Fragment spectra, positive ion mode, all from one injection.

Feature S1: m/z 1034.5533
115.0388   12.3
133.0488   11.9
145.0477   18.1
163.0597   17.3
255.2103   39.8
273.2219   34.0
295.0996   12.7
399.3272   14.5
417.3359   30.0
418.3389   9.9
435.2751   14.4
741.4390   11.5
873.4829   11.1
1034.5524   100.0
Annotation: [M+H]+ of C50H83NO21; probably Tomatine, CC1CCC2(NC1)OC1CC3C4CCC5CC(OC6OC(CO)C(OC7OC(CO)C(O)C(OC8OCC(O)C(O)C8O)C7OC7OC(CO)C(O)C(O)C7O)C(O)C6O)CCC5(C)C4CCC3(C)C1C2C or a near isomer. Confidence 0.87. RT 274 s.
Fragment ions: 1034.5524 C50H84NO21+ precursor | 873.4829 C44H73O17+ | 741.4390 C39H65O13+ | 435.2751 C25H39O6+ | 417.3359 C27H45O3+ | 399.3272 C27H43O2+ | 295.0996 C21H13NO+• | 273.2219 C19H29O+ | 255.2103 C19H27+ | 163.0597 C6H11O5+ | 133.0488 C5H9O4+ | 115.0388 C5H7O3+
Chance of each structure for C50H83NO21 [M+H]+: CC1CCC2(NC1)OC1CC3C4CCC5CC(OC6OC(CO)C(OC7OC(CO)C(OC8OCC(O)C(O)C8O)C(O)C7OC7OC(CO)C(O)C(O)C7O)C(O)C6O)CCC5(C)C4CCC3(C)C1C2C: 18% | Tomatine, CC1CCC2(NC1)OC1CC3C4CCC5CC(OC6OC(CO)C(OC7OC(CO)C(O)C(OC8OCC(O)C(O)C8O)C7OC7OC(CO)C(O)C(O)C7O)C(O)C6O)CCC5(C)C4CCC3(C)C1C2C: 14% | not listed: 68%

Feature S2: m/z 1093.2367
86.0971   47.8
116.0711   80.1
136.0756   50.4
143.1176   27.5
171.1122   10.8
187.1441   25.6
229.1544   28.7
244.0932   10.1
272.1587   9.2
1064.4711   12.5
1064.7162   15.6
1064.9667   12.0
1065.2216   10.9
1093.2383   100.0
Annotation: By mass alone: 136.0756 C8H10NO+, 116.0711 C5H10NO2+, 86.0971 C5H12N+. RT 318 s.

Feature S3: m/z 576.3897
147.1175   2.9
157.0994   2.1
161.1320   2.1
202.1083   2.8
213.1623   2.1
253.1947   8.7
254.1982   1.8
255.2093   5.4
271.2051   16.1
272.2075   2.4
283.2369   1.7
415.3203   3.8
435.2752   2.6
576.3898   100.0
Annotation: Likely formula C33H53NO7 ([M+H]+, ion C33H54NO7+). Confidence 0.89. RT 270 s.
Fragment ions: 576.3898 C33H54NO7+ precursor | 435.2752 C25H39O6+ | 415.3203 C27H43O3+ | 271.2051 C19H27O+ | 255.2093 C19H27+ | 253.1947 C19H25+ | 213.1623 C16H21+ | 202.1083 C9H16NO4+ | 161.1320 C12H17+ | 147.1175 C11H15+
Chance of each structure for C33H53NO7 [M+H]+: 3beta-{O-glucopyranosyloxy}-22alphaN-spirosol-5-ene, CC1CCC2(NC1)OC1CC3C4CC=C5CC(OC6OC(CO)C(O)C(O)C6O)CCC5(C)C4CCC3(C)C1C2C: 12% | CC1CCC2(OC1)OC1CC3C4CC=C5CC(OC6OC(CO)C(O)C(O)C6N)CCC5(C)C4CCC3(C)C1C2C: 6% | not listed: 82%

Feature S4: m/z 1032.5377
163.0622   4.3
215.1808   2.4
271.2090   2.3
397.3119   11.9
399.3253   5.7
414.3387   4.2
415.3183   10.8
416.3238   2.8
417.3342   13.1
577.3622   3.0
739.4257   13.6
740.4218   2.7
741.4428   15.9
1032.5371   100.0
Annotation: [M+H]+ of C50H81NO21; a weak lead is Dehydrotomatine, CC1CCC2(NC1)OC1CC3C4CC=C5CC(OC6OC(CO)C(OC7OC(CO)C(O)C(OC8OCC(O)C(O)C8O)C7OC7OC(CO)C(O)C(O)C7O)C(O)C6O)CCC5(C)C4CCC3(C)C1C2C or something close to it. Confidence 0.58. RT 270 s.
Fragment ions: 1032.5371 C50H82NO21+ precursor | 741.4428 C39H65O13+ | 740.4218 C38H62NO13+ | 739.4257 C39H63O13+ | 577.3622 C32H51NO8+• | 417.3342 C27H45O3+ | 415.3183 C27H43O3+ | 414.3387 C27H44NO2+ | 399.3253 C27H43O2+ | 397.3119 C27H41O2+ | 163.0622 C9H9NO2+•

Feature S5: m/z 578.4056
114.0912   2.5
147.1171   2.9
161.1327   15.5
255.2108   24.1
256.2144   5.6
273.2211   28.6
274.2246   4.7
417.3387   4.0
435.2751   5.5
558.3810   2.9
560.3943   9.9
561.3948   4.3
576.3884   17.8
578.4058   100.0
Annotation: Likely formula C33H55NO7 ([M+H]+, ion C33H56NO7+). Confidence 0.83. RT 274 s.
Fragment ions: 578.4058 C33H56NO7+ precursor | 560.3943 C33H54NO6+ loss of H2O | 435.2751 C25H39O6+ | 417.3387 C30H43N+• | 273.2211 C19H29O+ | 255.2108 C19H27+ | 161.1327 C12H17+ | 147.1171 C11H15+ | 114.0912 C6H12NO+
Chance of each structure for C33H55NO7 [M+H]+: CC1CCC2(NC1)OC1CC3C4CCC5CC(OC6OC(CO)C(O)C(O)C6O)CCC5(C)C4CCC3(C)C1C2C: 47% | not listed: 53%

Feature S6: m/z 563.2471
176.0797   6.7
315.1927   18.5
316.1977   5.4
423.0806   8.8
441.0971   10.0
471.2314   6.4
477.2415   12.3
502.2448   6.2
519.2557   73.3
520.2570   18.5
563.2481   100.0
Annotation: Ion formula probably C27H40NaO11+. A better scan would help confirm this. Confidence 0.76. RT 293 s.
Fragment ions: 563.2481 C27H40NaO11+ precursor | 519.2557 C26H40NaO9+ loss of CO2 | 315.1927 C18H28NaO3+

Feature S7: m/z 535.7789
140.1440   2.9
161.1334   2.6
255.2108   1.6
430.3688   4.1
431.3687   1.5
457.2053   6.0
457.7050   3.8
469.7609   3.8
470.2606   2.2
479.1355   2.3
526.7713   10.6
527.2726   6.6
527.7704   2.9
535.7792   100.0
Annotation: By mass alone: 140.1440 C9H18N+. RT 284 s.

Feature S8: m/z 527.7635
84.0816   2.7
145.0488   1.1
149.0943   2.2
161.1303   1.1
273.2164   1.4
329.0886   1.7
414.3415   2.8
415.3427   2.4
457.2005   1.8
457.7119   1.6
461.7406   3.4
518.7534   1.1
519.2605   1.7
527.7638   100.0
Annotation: By mass alone: 84.0816 C5H10N+. RT 269 s.

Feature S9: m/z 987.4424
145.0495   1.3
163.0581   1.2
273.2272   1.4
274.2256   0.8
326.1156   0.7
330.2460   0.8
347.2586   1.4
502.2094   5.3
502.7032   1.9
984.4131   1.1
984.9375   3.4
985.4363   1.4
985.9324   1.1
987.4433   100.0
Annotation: Composition C45H72NaO22+; not identified further. Another ion of the same compound would help confirm this. RT 298 s.

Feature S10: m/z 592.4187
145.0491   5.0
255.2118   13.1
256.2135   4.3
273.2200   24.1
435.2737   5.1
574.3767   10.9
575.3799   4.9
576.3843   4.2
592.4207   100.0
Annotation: Ion formula probably C34H58NO7+. A better scan would help confirm this. Confidence 0.83. RT 286 s.
Fragment ions: 592.4207 C34H58NO7+ precursor | 435.2737 C25H39O6+ | 273.2200 C19H29O+ | 255.2118 C19H27+ | 145.0491 C6H9O4+

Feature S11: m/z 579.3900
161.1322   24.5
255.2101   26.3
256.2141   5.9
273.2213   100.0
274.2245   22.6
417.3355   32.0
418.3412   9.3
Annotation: [M+H]+ of C33H54O8; probably Timosaponin a1, CC1CCC2(OC1)OC1CC3C4CCC5CC(OC6OC(CO)C(O)C(O)C6O)CCC5(C)C4CCC3(C)C1C2C or a near isomer. Confidence 0.72. RT 307 s.
Fragment ions: 417.3355 C27H45O3+ | 273.2213 C19H29O+ | 255.2101 C19H27+ | 161.1322 C12H17+
Chance of each structure: Timosaponin a1, CC1CCC2(OC1)OC1CC3C4CCC5CC(OC6OC(CO)C(O)C(O)C6O)CCC5(C)C4CCC3(C)C1C2C as [M+H]+: 10% | Asparagoside B, CC(CCC1(O)OC2CC3C4CCC5CC(O)CCC5(C)C4CCC3(C)C2C1C)COC1OC(CO)C(O)C(O)C1O as [M+H-H2O]+: 7% | not listed: 83%

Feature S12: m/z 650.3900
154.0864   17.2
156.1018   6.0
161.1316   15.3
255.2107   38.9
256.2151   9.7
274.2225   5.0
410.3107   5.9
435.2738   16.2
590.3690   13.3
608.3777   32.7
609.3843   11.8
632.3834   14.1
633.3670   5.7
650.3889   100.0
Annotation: Ion formula probably C35H56NO10+. Confidence 0.74. RT 272 s.
Fragment ions: 650.3889 C35H56NO10+ precursor | 609.3843 C33H55NO9+• | 608.3777 C33H54NO9+ loss of C2H2O | 590.3690 C33H52NO8+ loss of C2H4O2 | 435.2738 C25H39O6+ | 410.3107 C20H44NO7+ | 255.2107 C19H27+ | 161.1316 C12H17+ | 156.1018 C8H14NO2+ | 154.0864 C8H12NO2+

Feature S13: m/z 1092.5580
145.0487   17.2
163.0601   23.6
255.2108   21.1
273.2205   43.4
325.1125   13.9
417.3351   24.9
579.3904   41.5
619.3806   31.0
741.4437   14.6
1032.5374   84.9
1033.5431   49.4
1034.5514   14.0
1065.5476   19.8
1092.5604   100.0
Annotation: Ion formula probably C52H86NO23+. Confidence 0.89. RT 271 s.
Fragment ions: 1092.5604 C52H86NO23+ precursor | 1065.5476 C51H85O23+ loss of HCN | 1034.5514 C50H84NO21+ loss of C2H2O2 | 1033.5431 C50H83NO21+• | 1032.5374 C50H82NO21+ loss of C2H4O2 | 741.4437 C39H65O13+ | 619.3806 C35H55O9+ | 417.3351 C27H45O3+ | 325.1125 C12H21O10+ | 273.2205 C19H29O+ | 255.2108 C19H27+ | 163.0601 C6H11O5+ | 145.0487 C6H9O4+

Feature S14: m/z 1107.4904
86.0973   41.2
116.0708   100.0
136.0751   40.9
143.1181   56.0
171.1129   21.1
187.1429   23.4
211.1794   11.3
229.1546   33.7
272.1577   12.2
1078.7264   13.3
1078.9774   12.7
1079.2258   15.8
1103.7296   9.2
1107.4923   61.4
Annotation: By mass alone: 143.1181 C7H15N2O+, 116.0708 C5H10NO2+, 86.0973 C5H12N+. RT 318 s.

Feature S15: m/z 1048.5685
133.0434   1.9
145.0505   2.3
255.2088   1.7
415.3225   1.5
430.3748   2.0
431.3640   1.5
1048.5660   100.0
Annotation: Composition C51H86NO21+; not identified further. A better scan would help confirm this. RT 284 s.

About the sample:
Species: Solanum lycopersicum
Acquired on: maXis
Preparation in this study: Ethanol-water (19:1) extraction of frozen solid tomato; C18 reverse-phase UHPLC on Bruker maXis Impact, positive ESI, MS and MS/MS.
Time: day 5
Extract: ethanol-water (19:1)
Organic: yes
Method: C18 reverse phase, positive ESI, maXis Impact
Strain: cherry tomato
Setting: Grocery Store
Treatment: fresh
Material: tomato fruit
Dataset: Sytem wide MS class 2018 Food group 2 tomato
